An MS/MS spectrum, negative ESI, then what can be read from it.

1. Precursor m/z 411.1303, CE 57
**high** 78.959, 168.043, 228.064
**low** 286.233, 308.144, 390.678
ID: Ranked ion formulas (unconfirmed): C11H29N2O10P2- (score 0.23, explains 75%). Retention time: 551 s.

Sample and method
Source: Homo sapiens
Instrument: Thermo Q Exactive HF hybrid Orbitrap
Treatment: mock infection (DMEM only)
Time: 4 days
Strain: A549
Material: A549 cells
This injection: genotype: Human
Study: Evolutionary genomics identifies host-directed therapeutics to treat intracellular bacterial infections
